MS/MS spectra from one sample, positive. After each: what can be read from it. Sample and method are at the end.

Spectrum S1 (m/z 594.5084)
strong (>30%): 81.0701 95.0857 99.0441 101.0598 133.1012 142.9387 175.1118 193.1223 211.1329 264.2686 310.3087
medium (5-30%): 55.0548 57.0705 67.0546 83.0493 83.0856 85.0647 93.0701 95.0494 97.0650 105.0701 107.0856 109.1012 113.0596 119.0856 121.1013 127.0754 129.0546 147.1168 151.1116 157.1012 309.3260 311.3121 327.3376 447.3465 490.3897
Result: Ion formula probably C36H68NO5+. This scan alone may not settle the call. Observed at 7.1 min.
Fragment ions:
  m/z 55.0548 C4H7+
  m/z 57.0705 C4H9+
  m/z 67.0546 C5H7+
  m/z 81.0701 C6H9+
  m/z 83.0493 C5H7O+
  m/z 83.0856 C6H11+
  m/z 85.0647 C5H9O+
  m/z 93.0701 C7H9+
  m/z 95.0494 C6H7O+
  m/z 95.0857 C7H11+
  m/z 97.0650 C6H9O+
  m/z 99.0441 C5H7O2+
  m/z 101.0598 C5H9O2+
  m/z 105.0701 C8H9+
  m/z 107.0856 C8H11+
  m/z 109.1012 C8H13+
  m/z 113.0596 C6H9O2+
  m/z 119.0856 C9H11+
  m/z 127.0754 C7H11O2+
  m/z 129.0546 C6H9O3+
  m/z 147.1168 C11H15+
  m/z 151.1116 C10H15O+
  m/z 157.1012 C12H13+
  m/z 175.1118 C12H15O+
  m/z 193.1223 C12H17O2+
  m/z 211.1329 C12H19O3+
  m/z 264.2686 C18H34N+

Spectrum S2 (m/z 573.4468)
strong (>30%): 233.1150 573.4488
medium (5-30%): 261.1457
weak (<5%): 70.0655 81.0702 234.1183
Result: Ion formula probably C34H62NaO5+. Another ion of the same compound would help confirm this. Observed at 7.2 min.
Fragment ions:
  m/z 233.1150 C12H18NaO3+
  m/z 261.1457 C14H22NaO3+
  m/z 573.4488 precursor

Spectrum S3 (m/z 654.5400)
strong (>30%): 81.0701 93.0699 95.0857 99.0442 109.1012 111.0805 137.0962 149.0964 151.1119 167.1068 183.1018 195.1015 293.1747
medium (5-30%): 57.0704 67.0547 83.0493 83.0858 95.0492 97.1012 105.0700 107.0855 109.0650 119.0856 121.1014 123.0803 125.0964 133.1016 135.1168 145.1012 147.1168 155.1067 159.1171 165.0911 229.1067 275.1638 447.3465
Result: Ion formula probably C37H72N3O6+. Another ion of the same compound would help confirm this. Observed at 7.2 min.
Fragment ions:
  m/z 57.0704 C4H9+
  m/z 67.0547 C5H7+
  m/z 81.0701 C6H9+
  m/z 83.0493 C5H7O+
  m/z 83.0858 C6H11+
  m/z 93.0699 C7H9+
  m/z 95.0492 C6H7O+
  m/z 95.0857 C7H11+
  m/z 97.1012 C7H13+
  m/z 99.0442 C5H7O2+
  m/z 105.0700 C8H9+
  m/z 107.0855 C8H11+
  m/z 109.0650 C7H9O+
  m/z 109.1012 C8H13+
  m/z 111.0805 C7H11O+
  m/z 119.0856 C9H11+
  m/z 123.0803 C8H11O+
  m/z 137.0962 C9H13O+
  m/z 145.1012 C11H13+
  m/z 147.1168 C11H15+
  m/z 149.0964 C10H13O+
  m/z 151.1119 C10H15O+
  m/z 155.1067 C9H15O2+
  m/z 159.1171 C12H15+
  m/z 165.0911 C10H13O2+
  m/z 167.1068 C10H15O2+
  m/z 183.1018 C10H15O3+
  m/z 195.1015 C11H15O3+
  m/z 229.1067 C11H17O5+
  m/z 275.1638 C17H23O3+
  m/z 293.1747 C17H25O4+

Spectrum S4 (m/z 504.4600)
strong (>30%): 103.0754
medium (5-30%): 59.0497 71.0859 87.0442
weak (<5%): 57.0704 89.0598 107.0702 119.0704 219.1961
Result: Ranked ion formulas (unconfirmed): C29H62NO5+, score 0.60. If right, neutral C29H58O5, [M+NH4]+. Assuming C29H62NO5+: peaks explained: 119.0704 C5H11O3+, 103.0754 C5H11O2+, 87.0442 C4H7O2+, 71.0859 C5H11+, 59.0497 C3H7O+. Observed at 7.2 min.

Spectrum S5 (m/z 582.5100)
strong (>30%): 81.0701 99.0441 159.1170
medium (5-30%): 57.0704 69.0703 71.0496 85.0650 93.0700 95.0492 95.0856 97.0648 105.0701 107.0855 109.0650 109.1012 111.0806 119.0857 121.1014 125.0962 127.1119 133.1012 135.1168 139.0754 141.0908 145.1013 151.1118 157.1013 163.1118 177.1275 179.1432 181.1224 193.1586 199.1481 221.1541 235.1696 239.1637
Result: Ranked ion formulas (unconfirmed): C35H68NO5+, score 0.85. If right, neutral C35H64O5, [M+NH4]+. Assuming C35H68NO5+: fragments: 239.1637 C14H23O3+, 235.1696 C15H23O2+, 221.1541 C14H21O2+, 199.1481 C15H19+, 193.1586 C13H21O+, 181.1224 C11H17O2+, 179.1432 C12H19O+, 177.1275 C12H17O+, 163.1118 C11H15O+, 159.1170 C12H15+, 157.1013 C12H13+, 151.1118 C10H15O+, 145.1013 C11H13+, 141.0908 C8H13O2+, 139.0754 C8H11O2+, 127.1119 C8H15O+, 119.0857 C9H11+, 111.0806 C7H11O+, 109.1012 C8H13+, 109.0650 C7H9O+, 107.0855 C8H11+, 105.0701 C8H9+, 99.0441 C5H7O2+, 97.0648 C6H9O+, 95.0856 C7H11+, 95.0492 C6H7O+, 93.0700 C7H9+, 85.0650 C5H9O+, 81.0701 C6H9+, 71.0496 C4H7O+, 69.0703 C5H9+, 57.0704 C4H9+. Observed at 7.2 min.

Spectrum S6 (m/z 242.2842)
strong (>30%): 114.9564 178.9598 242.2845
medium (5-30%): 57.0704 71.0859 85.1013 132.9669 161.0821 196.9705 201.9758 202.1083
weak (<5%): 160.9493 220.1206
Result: Composition C16H36N+; not identified further. Observed at 7.2 min.

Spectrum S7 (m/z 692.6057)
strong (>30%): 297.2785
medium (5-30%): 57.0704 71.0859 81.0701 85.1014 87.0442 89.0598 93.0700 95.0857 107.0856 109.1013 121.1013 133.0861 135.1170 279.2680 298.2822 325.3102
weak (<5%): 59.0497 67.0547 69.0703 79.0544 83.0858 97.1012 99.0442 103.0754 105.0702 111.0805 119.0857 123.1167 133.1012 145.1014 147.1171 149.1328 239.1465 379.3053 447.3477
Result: Fragments with one fitting formula: 109.1013 C8H13+, 107.0856 C8H11+, 95.0857 C7H11+, 93.0700 C7H9+, 89.0598 C4H9O2+, 87.0442 C4H7O2+, 85.1014 C6H13+, 81.0701 C6H9+, 71.0859 C5H11+, 57.0704 C4H9+. Ranked ion formulas (unconfirmed): C39H82NO8+, score 0.39. Observed at 7.2 min.

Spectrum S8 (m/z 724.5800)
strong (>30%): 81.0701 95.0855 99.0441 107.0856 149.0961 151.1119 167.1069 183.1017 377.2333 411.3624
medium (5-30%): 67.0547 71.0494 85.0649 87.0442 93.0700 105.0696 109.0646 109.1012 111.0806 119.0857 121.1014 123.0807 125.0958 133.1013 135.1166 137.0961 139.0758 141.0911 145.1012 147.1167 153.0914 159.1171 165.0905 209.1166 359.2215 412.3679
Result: Fragments with one fitting formula: 159.1171 C12H15+, 147.1167 C11H15+, 145.1012 C11H13+, 123.0807 C8H11O+, 119.0857 C9H11+, 109.1012 C8H13+, 107.0856 C8H11+, 105.0696 C8H9+, 95.0855 C7H11+, 93.0700 C7H9+, 87.0442 C4H7O2+, 81.0701 C6H9+, 71.0494 C4H7O+, 67.0547 C5H7+. Observed at 7.2 min.

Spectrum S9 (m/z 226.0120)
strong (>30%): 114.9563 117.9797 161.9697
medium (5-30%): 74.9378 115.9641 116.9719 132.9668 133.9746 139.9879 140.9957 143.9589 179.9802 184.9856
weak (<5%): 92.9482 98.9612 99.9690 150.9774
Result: Reads as inorganic or metal-containing ion. Observed at 7.2 min.

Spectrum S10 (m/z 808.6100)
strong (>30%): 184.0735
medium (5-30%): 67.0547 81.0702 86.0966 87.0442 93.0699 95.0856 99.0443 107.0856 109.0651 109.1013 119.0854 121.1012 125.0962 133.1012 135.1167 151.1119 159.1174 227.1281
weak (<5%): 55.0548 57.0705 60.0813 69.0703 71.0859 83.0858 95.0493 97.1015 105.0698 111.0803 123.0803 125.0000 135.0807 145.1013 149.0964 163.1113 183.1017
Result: Fragments with one fitting formula: 159.1174 C12H15+, 119.0854 C9H11+, 109.1013 C8H13+, 109.0651 C7H9O+, 107.0856 C8H11+, 99.0443 C5H7O2+, 95.0856 C7H11+, 93.0699 C7H9+, 87.0442 C4H7O2+, 86.0966 C5H12N+, 81.0702 C6H9+, 67.0547 C5H7+. Observed at 7.2 min.

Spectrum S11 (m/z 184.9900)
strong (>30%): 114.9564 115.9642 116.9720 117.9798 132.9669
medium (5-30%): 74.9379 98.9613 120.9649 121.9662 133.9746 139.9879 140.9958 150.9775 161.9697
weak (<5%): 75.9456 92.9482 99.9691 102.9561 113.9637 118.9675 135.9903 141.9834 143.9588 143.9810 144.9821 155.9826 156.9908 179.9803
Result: Reads as inorganic or metal-containing ion. Observed at 7.2 min.

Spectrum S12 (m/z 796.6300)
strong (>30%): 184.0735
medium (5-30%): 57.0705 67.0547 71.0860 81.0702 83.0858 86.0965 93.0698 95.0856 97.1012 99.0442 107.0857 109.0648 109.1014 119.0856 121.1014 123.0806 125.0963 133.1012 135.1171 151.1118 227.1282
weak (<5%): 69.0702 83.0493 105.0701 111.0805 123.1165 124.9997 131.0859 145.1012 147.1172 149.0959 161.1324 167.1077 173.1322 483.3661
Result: Fragments with one fitting formula: 119.0856 C9H11+, 109.1014 C8H13+, 107.0857 C8H11+, 97.1012 C7H13+, 95.0856 C7H11+, 93.0698 C7H9+, 86.0965 C5H12N+, 83.0858 C6H11+, 81.0702 C6H9+, 71.0860 C5H11+, 67.0547 C5H7+, 57.0705 C4H9+. Observed at 7.2 min.

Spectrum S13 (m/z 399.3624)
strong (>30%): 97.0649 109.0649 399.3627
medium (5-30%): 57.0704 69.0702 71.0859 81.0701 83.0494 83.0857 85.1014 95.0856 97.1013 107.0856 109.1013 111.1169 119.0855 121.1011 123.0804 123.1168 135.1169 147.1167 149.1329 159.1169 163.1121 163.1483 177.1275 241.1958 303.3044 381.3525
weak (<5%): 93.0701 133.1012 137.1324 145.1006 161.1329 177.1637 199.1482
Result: [M+H]+ of C28H46O; best candidate, uncertain: campest-4-en-3-one, CC(C)C(C)CCC(C)C1CCC2C3CCC4=CC(=O)CCC4(C)C3CCC12C. Class: Steroids and steroid derivatives. Observed at 7.2 min.
Structure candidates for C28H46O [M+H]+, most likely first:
  campest-4-en-3-one, CC(C)C(C)CCC(C)C1CCC2C3CCC4=CC(=O)CCC4(C)C3CCC12C: 69%
  CCC(C)CCCC(C)C1CCC2C3CCC4=CC(=O)CCC4(C)C3CCC12C: 3%
  none of these: 28%
Fragment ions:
  m/z 57.0704 C4H9+
  m/z 69.0702 C5H9+
  m/z 71.0859 C5H11+
  m/z 81.0701 C6H9+
  m/z 83.0494 C5H7O+
  m/z 83.0857 C6H11+
  m/z 85.1014 C6H13+
  m/z 93.0701 C7H9+
  m/z 95.0856 C7H11+
  m/z 97.0649 C6H9O+
  m/z 97.1013 C7H13+
  m/z 107.0856 C8H11+
  m/z 109.0649 C7H9O+
  m/z 109.1013 C8H13+
  m/z 111.1169 C8H15+
  m/z 119.0855 C9H11+
  m/z 123.0804 C8H11O+
  m/z 123.1168 C9H15+
  m/z 137.1324 C10H17+
  m/z 145.1006 C11H13+
  m/z 147.1167 C11H15+
  m/z 149.1329 C11H17+
  m/z 159.1169 C12H15+
  m/z 161.1329 C12H17+
  m/z 163.1121 C11H15O+
  m/z 163.1483 C12H19+
  m/z 177.1275 C12H17O+
  m/z 177.1637 C13H21+
  m/z 199.1482 C15H19+
  m/z 241.1958 C18H25+
  m/z 303.3044 C22H39+ loss of C6H8O
  m/z 381.3525 C28H45+ loss of H2O
  m/z 399.3627 precursor

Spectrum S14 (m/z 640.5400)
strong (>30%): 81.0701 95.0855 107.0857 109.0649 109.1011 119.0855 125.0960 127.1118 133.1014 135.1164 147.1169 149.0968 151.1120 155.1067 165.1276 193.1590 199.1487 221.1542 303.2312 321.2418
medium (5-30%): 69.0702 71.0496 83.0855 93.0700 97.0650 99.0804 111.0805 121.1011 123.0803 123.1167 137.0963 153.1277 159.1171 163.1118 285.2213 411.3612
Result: Fragments with one fitting formula: 159.1171 C12H15+, 153.1277 C10H17O+, 151.1120 C10H15O+, 149.0968 C10H13O+, 147.1169 C11H15+, 123.1167 C9H15+, 119.0855 C9H11+, 109.1011 C8H13+, 107.0857 C8H11+, 97.0650 C6H9O+, 95.0855 C7H11+, 93.0700 C7H9+, 83.0855 C6H11+, 81.0701 C6H9+, 71.0496 C4H7O+, 69.0702 C5H9+. Observed at 7.2 min.

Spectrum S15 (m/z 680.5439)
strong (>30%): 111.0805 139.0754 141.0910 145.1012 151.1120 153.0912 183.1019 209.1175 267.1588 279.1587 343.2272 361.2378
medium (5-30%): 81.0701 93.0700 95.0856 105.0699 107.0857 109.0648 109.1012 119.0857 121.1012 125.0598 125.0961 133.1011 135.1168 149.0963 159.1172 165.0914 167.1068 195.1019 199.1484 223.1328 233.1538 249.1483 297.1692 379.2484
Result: Ranked ion formulas (unconfirmed): C40H74NO7+, score 0.55. If right, neutral C40H73NO7, [M+H]+. Assuming C40H74NO7+: fragment formulas: 379.2484 C22H35O5+, 361.2378 C22H33O4+, 343.2272 C22H31O3+, 297.1692 C16H25O5+, 279.1587 C16H23O4+, 267.1588 C15H23O4+, 249.1483 C15H21O3+, 233.1538 C15H21O2+, 223.1328 C13H19O3+, 209.1175 C12H17O3+, 199.1484 C15H19+, 195.1019 C11H15O3+, 183.1019 C10H15O3+, 167.1068 C10H15O2+, 165.0914 C10H13O2+, 159.1172 C12H15+, 153.0912 C9H13O2+, 151.1120 C10H15O+, 149.0963 C10H13O+, 145.1012 C11H13+, 141.0910 C8H13O2+, 139.0754 C8H11O2+, 125.0598 C7H9O2+, 119.0857 C9H11+, 111.0805 C7H11O+, 109.1012 C8H13+, 109.0648 C7H9O+, 107.0857 C8H11+, 105.0699 C8H9+, 95.0856 C7H11+, 93.0700 C7H9+, 81.0701 C6H9+. Observed at 7.2 min.

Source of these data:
Species: Homo sapiens
Mass spectrometer: Q Exactive
Preparation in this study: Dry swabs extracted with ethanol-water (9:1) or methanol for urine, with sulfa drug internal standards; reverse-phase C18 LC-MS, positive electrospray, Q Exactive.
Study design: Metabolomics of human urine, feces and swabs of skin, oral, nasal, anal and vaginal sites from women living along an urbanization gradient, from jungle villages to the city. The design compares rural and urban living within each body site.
Method: C18 positive ESI, Q Exactive
Material: vagina
Extract: ethanol-water (9:1)
Clinical group: healthy
Dataset: Amerindians UrbanizationGradient
Keywords: feces, urine, skin, urban
Accession: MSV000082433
